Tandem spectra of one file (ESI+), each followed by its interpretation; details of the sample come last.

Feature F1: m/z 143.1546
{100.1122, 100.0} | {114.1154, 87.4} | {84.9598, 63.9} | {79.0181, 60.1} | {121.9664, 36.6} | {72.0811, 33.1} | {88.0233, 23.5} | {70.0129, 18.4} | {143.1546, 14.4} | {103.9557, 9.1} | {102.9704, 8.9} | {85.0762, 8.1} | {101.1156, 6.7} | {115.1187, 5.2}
C8H19N2+; most likely C8H18N2 as [M+H]+. No structure assigned. (p = 0.81). RT = 270 s.
Peak assignments: m/z 143.1546 C8H19N2+ (precursor); m/z 100.1122 C6H14N+; m/z 85.0762 C4H9N2+; m/z 72.0811 C4H10N+

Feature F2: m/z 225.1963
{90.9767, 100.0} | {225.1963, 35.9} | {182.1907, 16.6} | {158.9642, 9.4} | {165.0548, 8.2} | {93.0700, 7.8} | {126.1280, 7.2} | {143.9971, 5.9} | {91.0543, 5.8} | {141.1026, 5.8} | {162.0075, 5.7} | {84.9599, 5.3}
The ion is C13H25N2O+. A better scan would help confirm this. Much of the strong signal is not assigned to this ion. RT = 270 s

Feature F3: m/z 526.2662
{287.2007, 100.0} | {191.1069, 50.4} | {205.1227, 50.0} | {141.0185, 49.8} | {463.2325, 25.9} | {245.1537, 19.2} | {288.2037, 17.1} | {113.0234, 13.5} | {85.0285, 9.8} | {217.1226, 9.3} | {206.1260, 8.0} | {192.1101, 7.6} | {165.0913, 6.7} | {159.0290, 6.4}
C26H40NO10+; most likely C26H36O10 as [M+NH4]+. No structure assigned. (p = 0.88). RT = 271 s.
Peak assignments: m/z 463.2325 C25H35O8+; m/z 287.2007 C19H27O2+; m/z 245.1537 C16H21O2+; m/z 217.1226 C14H17O2+; m/z 205.1227 C13H17O2+; m/z 191.1069 C12H15O2+; m/z 165.0913 C10H13O2+; m/z 159.0290 C6H7O5+; m/z 141.0185 C6H5O4+; m/z 113.0234 C5H5O3+; m/z 85.0285 C4H5O2+

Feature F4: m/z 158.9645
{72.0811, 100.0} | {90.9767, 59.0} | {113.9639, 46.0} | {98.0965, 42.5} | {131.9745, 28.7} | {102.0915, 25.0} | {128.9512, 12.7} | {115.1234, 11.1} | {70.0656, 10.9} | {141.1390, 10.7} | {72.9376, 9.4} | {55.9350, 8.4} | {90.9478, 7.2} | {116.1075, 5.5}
Reads as inorganic or metal-containing ion. A better scan would help confirm this. (p = 0.78). RT = 272 s

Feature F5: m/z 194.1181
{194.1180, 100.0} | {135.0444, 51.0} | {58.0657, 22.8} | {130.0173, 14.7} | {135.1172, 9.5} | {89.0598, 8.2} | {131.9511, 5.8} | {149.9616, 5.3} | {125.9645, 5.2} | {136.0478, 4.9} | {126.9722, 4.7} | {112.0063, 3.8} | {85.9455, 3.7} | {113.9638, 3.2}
Ion formula probably C11H16NO2+. (p = 0.62). RT = 273 s.
Ranked candidates: (3-carboxyphenyl)methyl-trimethylazanium, C[N+](C)(C)Cc1cccc(C(=O)O)c1 as [M]+: 34%; (4-carboxyphenyl)methyl-trimethylazanium, C[N+](C)(C)Cc1ccc(C(=O)O)cc1 as [M]+: 12%; 1,3-Benzodioxolylbutanamine, CCC(N)Cc1ccc2c(c1)OCO2 as [M+H]+: 5%; other: 49%
Peak assignments: m/z 194.1180 C11H16NO2+ (precursor); m/z 135.1172 C10H15+; m/z 135.0444 C8H7O2+; m/z 58.0657 C3H8N+

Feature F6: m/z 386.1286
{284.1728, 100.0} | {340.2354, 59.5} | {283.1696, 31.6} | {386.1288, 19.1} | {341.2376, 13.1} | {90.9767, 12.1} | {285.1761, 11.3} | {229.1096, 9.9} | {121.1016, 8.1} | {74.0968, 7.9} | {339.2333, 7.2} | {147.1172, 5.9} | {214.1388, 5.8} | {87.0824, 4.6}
Fragments with one fitting formula: 147.1172 C11H15+, 121.1016 C9H13+, 74.0968 C4H12N+. No confident formula. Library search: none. RT = 273 s

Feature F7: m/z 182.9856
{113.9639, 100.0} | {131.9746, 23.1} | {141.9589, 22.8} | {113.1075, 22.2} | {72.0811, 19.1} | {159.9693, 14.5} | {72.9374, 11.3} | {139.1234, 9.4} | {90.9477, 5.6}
Reads as inorganic or metal-containing ion. (p = 0.80). RT = 275 s

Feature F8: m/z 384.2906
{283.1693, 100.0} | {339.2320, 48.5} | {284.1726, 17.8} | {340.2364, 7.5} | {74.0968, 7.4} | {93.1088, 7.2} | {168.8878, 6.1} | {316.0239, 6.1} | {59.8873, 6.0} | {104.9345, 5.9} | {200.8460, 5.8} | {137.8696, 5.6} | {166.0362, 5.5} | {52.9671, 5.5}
Neutral losses: C2H7N to 339.2320. Formula candidates: C25H38NO2+, score 0.68. Top candidate: [M+H]+ of C25H37NO2. If C25H38NO2+: assigned ions: 339.2320 C23H31O2+, 283.1693 C19H23O2+, 74.0968 C4H12N+. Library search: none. RT = 275 s

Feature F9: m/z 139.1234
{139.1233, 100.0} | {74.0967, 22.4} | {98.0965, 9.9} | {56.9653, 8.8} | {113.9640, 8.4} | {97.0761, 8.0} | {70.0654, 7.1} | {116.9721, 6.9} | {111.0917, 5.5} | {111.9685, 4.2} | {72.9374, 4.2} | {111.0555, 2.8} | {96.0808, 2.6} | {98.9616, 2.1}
Ion formula probably C8H15N2+. The call may need more than this one scan. (p = 0.78). RT = 276 s.
Peak assignments: m/z 139.1233 C8H15N2+ (precursor); m/z 111.0917 C6H11N2+; m/z 98.0965 C6H12N+; m/z 97.0761 C5H9N2+; m/z 96.0808 C6H10N+; m/z 74.0967 C4H12N+; m/z 70.0654 C4H8N+

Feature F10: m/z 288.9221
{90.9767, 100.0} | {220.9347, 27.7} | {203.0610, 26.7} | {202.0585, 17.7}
Reads as inorganic or metal-containing ion. (p = 0.80). RT = 277 s

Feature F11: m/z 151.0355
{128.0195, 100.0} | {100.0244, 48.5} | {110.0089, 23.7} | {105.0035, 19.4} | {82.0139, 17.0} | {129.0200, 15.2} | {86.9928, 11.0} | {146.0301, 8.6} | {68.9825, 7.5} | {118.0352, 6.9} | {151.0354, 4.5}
Probably not a sample metabolite as such: magnesium adduct ion, MgC5H7N2O2+. (p = 0.79). RT = 277 s

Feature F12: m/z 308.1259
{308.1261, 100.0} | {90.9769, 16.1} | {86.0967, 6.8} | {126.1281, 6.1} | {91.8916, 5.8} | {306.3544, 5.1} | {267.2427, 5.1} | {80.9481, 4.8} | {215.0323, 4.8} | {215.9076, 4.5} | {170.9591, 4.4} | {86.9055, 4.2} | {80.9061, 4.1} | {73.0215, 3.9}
The ion is C17H19NNaO3+. Another ion of the same compound would help confirm this. RT = 278 s

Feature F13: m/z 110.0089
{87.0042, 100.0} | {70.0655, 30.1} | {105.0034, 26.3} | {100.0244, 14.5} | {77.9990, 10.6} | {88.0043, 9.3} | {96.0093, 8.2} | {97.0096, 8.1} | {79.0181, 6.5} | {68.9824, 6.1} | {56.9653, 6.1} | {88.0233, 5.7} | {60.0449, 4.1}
Probably not a sample metabolite as such: magnesium adduct ion, MgC3H4NO2+. (p = 0.94). RT = 279 s

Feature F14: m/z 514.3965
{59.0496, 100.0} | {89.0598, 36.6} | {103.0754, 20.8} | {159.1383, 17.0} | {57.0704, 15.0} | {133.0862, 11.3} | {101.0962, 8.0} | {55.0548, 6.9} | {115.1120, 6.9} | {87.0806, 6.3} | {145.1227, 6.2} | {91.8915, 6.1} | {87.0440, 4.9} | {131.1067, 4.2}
Ion formula probably C25H56NO9+. (p = 0.58). RT = 280 s.
Peak assignments: m/z 159.1383 C9H19O2+; m/z 145.1227 C8H17O2+; m/z 133.0862 C6H13O3+; m/z 131.1067 C7H15O2+; m/z 115.1120 C7H15O+; m/z 103.0754 C5H11O2+; m/z 101.0962 C6H13O+; m/z 89.0598 C4H9O2+; m/z 87.0806 C5H11O+; m/z 87.0440 C4H7O2+; m/z 59.0496 C3H7O+; m/z 57.0704 C4H9+; m/z 55.0548 C4H7+

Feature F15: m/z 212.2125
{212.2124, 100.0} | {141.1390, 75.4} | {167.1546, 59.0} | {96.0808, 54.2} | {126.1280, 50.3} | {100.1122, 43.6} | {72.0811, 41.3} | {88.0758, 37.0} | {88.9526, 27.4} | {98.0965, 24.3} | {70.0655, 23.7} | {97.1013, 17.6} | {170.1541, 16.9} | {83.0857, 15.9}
C12H26N3+; most likely C12H25N3 as [M+H]+. No structure assigned. (p = 0.86). RT = 281 s.
Peak assignments: m/z 212.2124 C12H26N3+ (precursor); m/z 167.1546 C10H19N2+; m/z 141.1390 C8H17N2+; m/z 126.1280 C8H16N+; m/z 100.1122 C6H14N+; m/z 98.0965 C6H12N+; m/z 97.1013 C7H13+; m/z 96.0808 C6H10N+; m/z 83.0857 C6H11+; m/z 72.0811 C4H10N+; m/z 70.0655 C4H8N+

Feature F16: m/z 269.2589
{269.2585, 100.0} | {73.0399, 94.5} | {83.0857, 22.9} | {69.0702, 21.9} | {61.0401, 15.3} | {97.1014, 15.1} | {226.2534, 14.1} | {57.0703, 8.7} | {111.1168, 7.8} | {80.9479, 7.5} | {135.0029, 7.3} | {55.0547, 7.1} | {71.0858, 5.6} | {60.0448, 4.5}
C16H33N2O+; most likely C16H32N2O as [M+H]+. No structure assigned. (p = 0.80). RT = 281 s.
Peak assignments: m/z 269.2585 C16H33N2O+ (precursor); m/z 226.2534 C15H32N+; m/z 111.1168 C8H15+; m/z 97.1014 C7H13+; m/z 83.0857 C6H11+; m/z 73.0399 C2H5N2O+; m/z 71.0858 C5H11+; m/z 69.0702 C5H9+; m/z 60.0448 C2H6NO+; m/z 57.0703 C4H9+; m/z 55.0547 C4H7+

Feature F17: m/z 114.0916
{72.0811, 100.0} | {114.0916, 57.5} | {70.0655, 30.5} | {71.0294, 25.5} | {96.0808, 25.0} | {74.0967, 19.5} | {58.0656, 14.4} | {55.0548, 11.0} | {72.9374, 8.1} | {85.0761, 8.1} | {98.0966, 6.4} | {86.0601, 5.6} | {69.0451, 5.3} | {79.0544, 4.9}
C6H12NO+; most likely C6H11NO as [M+H]+. No structure assigned. (p = 0.88). RT = 281 s.
Ranked candidates for C6H11NO [M+H]+: 3-iminohexan-2-one, CCCC(=N)C(C)=O: 8%; 2-Acetylpyrrolidine, CC(=O)C1CCCN1: 5%; 5-iminohexan-2-one, CC(=N)CCC(C)=O: 3%; other: 84%
Peak assignments: m/z 114.0916 C6H12NO+ (precursor); m/z 96.0808 C6H10N+; m/z 86.0601 C4H8NO+; m/z 79.0544 C6H7+; m/z 72.0811 C4H10N+; m/z 70.0655 C4H8N+; m/z 58.0656 C3H8N+; m/z 55.0548 C4H7+

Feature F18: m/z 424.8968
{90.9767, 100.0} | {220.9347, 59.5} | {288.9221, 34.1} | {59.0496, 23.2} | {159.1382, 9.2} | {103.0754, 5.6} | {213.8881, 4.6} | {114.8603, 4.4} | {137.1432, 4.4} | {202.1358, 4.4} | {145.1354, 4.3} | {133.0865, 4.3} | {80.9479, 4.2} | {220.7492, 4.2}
Fragments with one fitting formula: 159.1382 C9H19O2+, 103.0754 C5H11O2+, 59.0496 C3H7O+. No confident formula. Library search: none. RT = 282 s

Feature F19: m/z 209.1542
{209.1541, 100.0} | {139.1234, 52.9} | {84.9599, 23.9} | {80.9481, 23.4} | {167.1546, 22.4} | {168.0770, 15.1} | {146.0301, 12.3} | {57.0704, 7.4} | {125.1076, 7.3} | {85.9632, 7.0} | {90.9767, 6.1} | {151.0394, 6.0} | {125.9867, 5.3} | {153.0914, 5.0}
Ion formula probably C13H21O2+. The call may need more than this one scan. Much of the strong signal is not assigned to this ion. RT = 285 s

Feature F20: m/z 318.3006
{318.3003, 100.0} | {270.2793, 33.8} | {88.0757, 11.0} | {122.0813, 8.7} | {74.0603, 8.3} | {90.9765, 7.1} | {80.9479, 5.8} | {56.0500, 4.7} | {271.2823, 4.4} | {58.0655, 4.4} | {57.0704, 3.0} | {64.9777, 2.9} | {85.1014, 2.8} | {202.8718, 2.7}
[M+H]+ of C18H39NO3; a weak lead is N,N-bis(2-hydroxyethyl)tetradecan-1-amine oxide, CCCCCCCCCCCCCC[N+]([O-])(CCO)CCO or something close to it. Likely class: Organonitrogen compounds. (p = 0.68). RT = 287 s.
Ranked candidates for C18H39NO3 [M+H]+: N,N-bis(2-hydroxyethyl)tetradecan-1-amine oxide, CCCCCCCCCCCCCC[N+]([O-])(CCO)CCO: 68%; other: 32%
Peak assignments: m/z 318.3003 C18H40NO3+ (precursor); m/z 270.2793 C17H36NO+; m/z 122.0813 C4H12NO3+; m/z 88.0757 C4H10NO+; m/z 85.1014 C6H13+; m/z 74.0603 C3H8NO+; m/z 58.0655 C3H8N+; m/z 57.0704 C4H9+; m/z 56.0500 C3H6N+

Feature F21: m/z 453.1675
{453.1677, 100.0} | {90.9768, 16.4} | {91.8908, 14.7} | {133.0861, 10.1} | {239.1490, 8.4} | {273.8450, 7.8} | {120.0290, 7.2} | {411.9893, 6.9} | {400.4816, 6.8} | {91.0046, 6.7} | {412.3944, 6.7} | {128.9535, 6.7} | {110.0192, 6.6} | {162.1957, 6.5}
Ion formula probably C24H30KO6+. A better scan would help confirm this. RT = 289 s

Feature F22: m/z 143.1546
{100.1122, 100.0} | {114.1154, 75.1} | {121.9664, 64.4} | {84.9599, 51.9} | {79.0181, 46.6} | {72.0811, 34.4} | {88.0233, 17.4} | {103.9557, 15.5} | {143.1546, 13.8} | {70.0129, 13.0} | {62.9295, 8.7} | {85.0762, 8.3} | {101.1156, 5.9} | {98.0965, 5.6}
C8H19N2+; most likely C8H18N2 as [M+H]+. No structure assigned. (p = 0.73). RT = 291 s.
Peak assignments: m/z 143.1546 C8H19N2+ (precursor); m/z 100.1122 C6H14N+; m/z 98.0965 C6H12N+; m/z 85.0762 C4H9N2+; m/z 72.0811 C4H10N+

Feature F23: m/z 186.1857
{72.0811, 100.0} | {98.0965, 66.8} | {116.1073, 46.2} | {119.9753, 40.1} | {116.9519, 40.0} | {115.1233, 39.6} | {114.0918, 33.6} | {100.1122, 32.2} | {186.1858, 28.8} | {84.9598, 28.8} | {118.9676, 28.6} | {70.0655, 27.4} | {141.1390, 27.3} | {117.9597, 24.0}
C11H24NO+; most likely C11H23NO as [M+H]+. No structure assigned. (p = 0.86). RT = 292 s.
Ranked candidates for C11H23NO [M+H]+: CCC(C)CNC(=O)C(C)C(C)C (in silico): 7%; 2,3-dimethyl-N-(3-methylbutyl)butanamide, CC(C)CCNC(=O)C(C)C(C)C: 4%; other: 89%
Peak assignments: m/z 186.1858 C11H24NO+ (precursor); m/z 116.1073 C6H14NO+; m/z 114.0918 C6H12NO+; m/z 100.1122 C6H14N+; m/z 98.0965 C6H12N+; m/z 72.0811 C4H10N+; m/z 70.0655 C4H8N+

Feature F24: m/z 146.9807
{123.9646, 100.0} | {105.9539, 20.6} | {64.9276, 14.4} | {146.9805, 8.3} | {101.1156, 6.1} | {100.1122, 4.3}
Reads as inorganic or metal-containing ion. (p = 0.80). RT = 294 s

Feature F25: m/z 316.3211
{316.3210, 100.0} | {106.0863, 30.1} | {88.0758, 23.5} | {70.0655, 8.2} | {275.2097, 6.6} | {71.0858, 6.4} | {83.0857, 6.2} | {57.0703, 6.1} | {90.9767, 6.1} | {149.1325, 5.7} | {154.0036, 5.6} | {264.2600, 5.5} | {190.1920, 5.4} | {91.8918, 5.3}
Ion formula probably C19H42NO2+. (p = 0.76). RT = 294 s.
Ranked candidates: Methyl stearate, CCCCCCCCCCCCCCCCCC(=O)OC as [M+NH4]+: 28%; FA 19:0, CCCCCCCCCCCCCCCCCCC(=O)O as [M+NH4]+: 12%; 2-[2-hydroxyethyl(pentadecyl)amino]ethanol, CCCCCCCCCCCCCCCN(CCO)CCO as [M+H]+: 4%; other: 56%
Peak assignments: m/z 316.3210 C19H42NO2+ (precursor); m/z 149.1325 C11H17+; m/z 106.0863 C4H12NO2+; m/z 88.0758 C4H10NO+; m/z 83.0857 C6H11+; m/z 71.0858 C5H11+; m/z 70.0655 C4H8N+; m/z 57.0703 C4H9+

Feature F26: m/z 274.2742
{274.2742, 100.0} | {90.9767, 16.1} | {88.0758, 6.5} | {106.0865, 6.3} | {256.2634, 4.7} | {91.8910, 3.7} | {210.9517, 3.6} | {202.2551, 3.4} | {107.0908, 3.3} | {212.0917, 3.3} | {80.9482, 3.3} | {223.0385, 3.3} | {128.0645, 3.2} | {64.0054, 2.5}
The ion is C16H36NO2+. A better scan would help confirm this. RT = 296 s

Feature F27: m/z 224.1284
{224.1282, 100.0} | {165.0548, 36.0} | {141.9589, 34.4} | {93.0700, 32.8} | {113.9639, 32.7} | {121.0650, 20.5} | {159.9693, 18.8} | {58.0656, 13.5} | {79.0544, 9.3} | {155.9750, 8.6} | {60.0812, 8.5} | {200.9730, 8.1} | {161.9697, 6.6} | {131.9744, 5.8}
The ion is C12H18NO3+. RT = 297 s

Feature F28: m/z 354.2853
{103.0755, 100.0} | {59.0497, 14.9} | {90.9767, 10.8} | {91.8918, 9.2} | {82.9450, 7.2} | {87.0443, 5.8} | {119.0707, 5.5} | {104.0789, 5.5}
C17H40NO6+; most likely C17H36O6 as [M+NH4]+. No structure assigned. Likely class: Organooxygen compounds. (p = 0.82). RT = 297 s.
Ranked candidates for C17H36O6 [M+NH4]+: CCCCCCOCCOCCOCCOCCOCCOC: 15%; other: 85%
Peak assignments: m/z 119.0707 C5H11O3+; m/z 103.0755 C5H11O2+; m/z 87.0443 C4H7O2+; m/z 59.0497 C3H7O+

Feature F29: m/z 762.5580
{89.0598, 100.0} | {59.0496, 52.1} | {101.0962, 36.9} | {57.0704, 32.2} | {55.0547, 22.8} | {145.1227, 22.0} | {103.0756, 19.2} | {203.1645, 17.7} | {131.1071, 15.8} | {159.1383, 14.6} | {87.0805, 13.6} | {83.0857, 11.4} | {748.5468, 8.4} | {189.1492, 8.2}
Ion formula probably C37H80NO14+. Likely class: Organooxygen compounds. (p = 0.84). RT = 298 s.
Peak assignments: m/z 203.1645 C11H23O3+; m/z 189.1492 C10H21O3+; m/z 159.1383 C9H19O2+; m/z 145.1227 C8H17O2+; m/z 131.1071 C7H15O2+; m/z 103.0756 C5H11O2+; m/z 101.0962 C6H13O+; m/z 89.0598 C4H9O2+; m/z 87.0805 C5H11O+; m/z 83.0857 C6H11+; m/z 59.0496 C3H7O+; m/z 57.0704 C4H9+; m/z 55.0547 C4H7+

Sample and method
Sample origin: Homo sapiens
Acquired on: Q Exactive
Material: serum
Data set: U19 T1000 Serum Untargeted Metabolomics
